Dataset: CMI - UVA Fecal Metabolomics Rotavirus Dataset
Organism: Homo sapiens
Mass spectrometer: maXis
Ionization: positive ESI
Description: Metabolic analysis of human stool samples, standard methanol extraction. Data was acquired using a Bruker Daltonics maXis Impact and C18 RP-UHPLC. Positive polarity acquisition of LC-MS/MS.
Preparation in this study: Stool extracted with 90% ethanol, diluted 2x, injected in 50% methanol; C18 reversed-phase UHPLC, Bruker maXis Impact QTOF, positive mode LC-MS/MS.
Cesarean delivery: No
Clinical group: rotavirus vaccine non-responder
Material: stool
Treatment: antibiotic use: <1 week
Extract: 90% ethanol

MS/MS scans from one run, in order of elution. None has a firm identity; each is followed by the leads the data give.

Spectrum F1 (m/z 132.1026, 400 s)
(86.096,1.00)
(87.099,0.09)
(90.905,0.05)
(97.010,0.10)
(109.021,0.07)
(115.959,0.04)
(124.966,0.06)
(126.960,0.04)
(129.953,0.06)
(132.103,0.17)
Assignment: Tentatively Leucine, CC(C)CC(N)C(=O)O or a related isomer (C6H13NO2, [M+H]+). Class: Carboxylic acids and derivatives. This scan alone may not settle the call. (p = 0.58).
Peak formulas, by exact mass: m/z 86.096 C5H12N+ loss of CH2O2; m/z 132.103 C6H14NO2+ (precursor)
Chance of each structure for C6H13NO2 [M+H]+: 0.58 Leucine, CC(C)CC(N)C(=O)O; 0.04 Isoleucine, CCC(C)C(N)C(=O)O; 0.38 something else

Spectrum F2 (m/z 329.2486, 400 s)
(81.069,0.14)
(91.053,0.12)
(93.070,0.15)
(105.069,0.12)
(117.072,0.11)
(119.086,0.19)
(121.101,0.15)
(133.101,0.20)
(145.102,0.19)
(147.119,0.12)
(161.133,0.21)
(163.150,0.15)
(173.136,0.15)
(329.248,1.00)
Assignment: Composition C22H33O2+; not identified further. This scan alone may not settle the call.

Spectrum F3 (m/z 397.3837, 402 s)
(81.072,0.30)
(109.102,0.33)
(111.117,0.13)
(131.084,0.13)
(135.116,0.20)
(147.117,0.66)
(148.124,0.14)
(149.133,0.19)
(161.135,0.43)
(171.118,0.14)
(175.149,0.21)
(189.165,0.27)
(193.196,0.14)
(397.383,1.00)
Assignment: Composition C29H49+; not identified further.

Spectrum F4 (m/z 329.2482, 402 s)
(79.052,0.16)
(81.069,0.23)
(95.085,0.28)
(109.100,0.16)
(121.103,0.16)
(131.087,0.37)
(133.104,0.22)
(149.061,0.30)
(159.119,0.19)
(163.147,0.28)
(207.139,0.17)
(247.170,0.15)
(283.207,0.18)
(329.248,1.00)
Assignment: Composition C22H33O2+; not identified further. (p = 0.99).
Peak formulas, by exact mass: m/z 81.069 C6H9+; m/z 95.085 C7H11+; m/z 109.100 C8H13+; m/z 149.061 C9H9O2+ loss of C13H24; m/z 207.139 C13H19O2+ loss of C9H14; m/z 247.170 C16H23O2+ loss of C6H10; m/z 283.207 C20H27O+ loss of C2H6O; m/z 329.248 C22H33O2+ (precursor)

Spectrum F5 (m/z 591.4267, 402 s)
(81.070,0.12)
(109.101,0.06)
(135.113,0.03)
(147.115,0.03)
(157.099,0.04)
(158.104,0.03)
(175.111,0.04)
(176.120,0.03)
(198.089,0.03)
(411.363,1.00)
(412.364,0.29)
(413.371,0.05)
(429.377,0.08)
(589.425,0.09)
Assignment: Likely formula C35H58O7 ([M+H]+, ion C35H59O7+). (p = 0.90).
Peak formulas, by exact mass: m/z 81.070 C6H9+; m/z 109.101 C8H13+; m/z 411.363 C29H47O+ loss of C6H12O6
Chance of each structure for C35H58O7 [M+H]+: 0.47 CCC(CCC(C)C1CCC2C3C(=O)C=C4CC(OC5OC(CO)C(O)C(O)C5O)CCC4(C)C3CCC12C)C(C)C; 0.53 something else

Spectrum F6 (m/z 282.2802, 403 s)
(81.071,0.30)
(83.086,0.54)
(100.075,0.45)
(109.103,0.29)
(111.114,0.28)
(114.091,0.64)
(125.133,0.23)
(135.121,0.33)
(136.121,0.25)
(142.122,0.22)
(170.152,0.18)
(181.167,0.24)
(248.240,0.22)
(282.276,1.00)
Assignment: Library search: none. Formula candidates: C18H36NO+ 0.25. Fragments with one fitting formula: 125.133 C9H17+, 83.086 C6H11+.

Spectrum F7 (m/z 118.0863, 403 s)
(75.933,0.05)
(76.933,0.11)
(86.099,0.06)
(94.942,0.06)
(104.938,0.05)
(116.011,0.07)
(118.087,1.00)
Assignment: Ion formula probably C5H12NO2+.

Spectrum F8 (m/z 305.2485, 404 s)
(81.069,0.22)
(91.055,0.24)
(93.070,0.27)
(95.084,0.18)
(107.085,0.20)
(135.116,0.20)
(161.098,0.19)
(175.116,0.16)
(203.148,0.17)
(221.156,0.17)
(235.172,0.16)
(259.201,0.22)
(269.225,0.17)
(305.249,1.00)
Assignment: Composition C20H33O2+; not identified further.

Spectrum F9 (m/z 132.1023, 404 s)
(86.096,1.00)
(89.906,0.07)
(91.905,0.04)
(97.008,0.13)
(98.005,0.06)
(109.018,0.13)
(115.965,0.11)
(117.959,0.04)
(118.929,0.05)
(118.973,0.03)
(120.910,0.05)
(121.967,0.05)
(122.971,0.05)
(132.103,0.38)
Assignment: Tentatively Leucine, CC(C)CC(N)C(=O)O or a related isomer (C6H13NO2, [M+H]+). Class: Carboxylic acids and derivatives. (p = 0.51).
Peak formulas, by exact mass: m/z 86.096 C5H12N+ loss of CH2O2; m/z 132.103 C6H14NO2+ (precursor)
Chance of each structure for C6H13NO2 [M+H]+: 0.51 Leucine, CC(C)CC(N)C(=O)O; 0.07 Isoleucine, CCC(C)C(N)C(=O)O; 0.42 something else

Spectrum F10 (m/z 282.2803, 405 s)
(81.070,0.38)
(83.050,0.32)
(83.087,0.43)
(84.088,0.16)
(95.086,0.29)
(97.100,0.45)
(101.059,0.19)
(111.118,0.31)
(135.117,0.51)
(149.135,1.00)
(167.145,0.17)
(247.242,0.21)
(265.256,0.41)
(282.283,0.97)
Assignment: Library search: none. Formula: undetermined. Fragments with one fitting formula: 111.118 C8H15+, 95.086 C7H11+, 81.070 C6H9+.

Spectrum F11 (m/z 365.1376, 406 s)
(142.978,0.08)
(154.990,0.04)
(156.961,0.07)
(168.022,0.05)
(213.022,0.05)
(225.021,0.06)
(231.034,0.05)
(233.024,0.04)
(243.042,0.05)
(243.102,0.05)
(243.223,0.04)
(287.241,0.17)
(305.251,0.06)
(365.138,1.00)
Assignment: Ion formula probably C20H22NaO5+. This scan alone may not settle the call.

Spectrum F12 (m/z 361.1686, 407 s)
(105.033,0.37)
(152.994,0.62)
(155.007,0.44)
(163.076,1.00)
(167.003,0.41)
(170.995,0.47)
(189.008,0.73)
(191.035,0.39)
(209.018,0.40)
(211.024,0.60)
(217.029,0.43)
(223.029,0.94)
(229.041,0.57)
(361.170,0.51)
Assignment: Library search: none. Formula: undetermined.

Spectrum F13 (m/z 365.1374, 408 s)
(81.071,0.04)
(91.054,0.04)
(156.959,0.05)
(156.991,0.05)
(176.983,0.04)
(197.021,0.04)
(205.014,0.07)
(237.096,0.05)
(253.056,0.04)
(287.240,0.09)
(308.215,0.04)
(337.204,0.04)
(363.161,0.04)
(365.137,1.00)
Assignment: Ion formula probably C20H22NaO5+.

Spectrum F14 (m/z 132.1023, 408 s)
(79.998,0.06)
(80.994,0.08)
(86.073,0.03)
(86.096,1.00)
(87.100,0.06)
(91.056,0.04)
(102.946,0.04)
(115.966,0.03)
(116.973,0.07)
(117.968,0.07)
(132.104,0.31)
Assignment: Likely formula C6H13NO2 ([M+H]+, ion C6H14NO2+). Class: Carboxylic acids and derivatives. This scan alone may not settle the call. (p = 0.93).
Peak formulas, by exact mass: m/z 86.096 C5H12N+ loss of CH2O2
Chance of each structure for C6H13NO2 [M+H]+: 0.47 Leucine, CC(C)CC(N)C(=O)O; 0.06 Isoleucine, CCC(C)C(N)C(=O)O; 0.47 something else

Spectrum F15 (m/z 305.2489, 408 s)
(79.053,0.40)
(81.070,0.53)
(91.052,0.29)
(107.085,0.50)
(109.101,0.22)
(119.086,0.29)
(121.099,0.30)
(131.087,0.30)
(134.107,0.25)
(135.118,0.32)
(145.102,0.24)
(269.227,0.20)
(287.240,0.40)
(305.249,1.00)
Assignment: Composition C20H33O2+; not identified further.
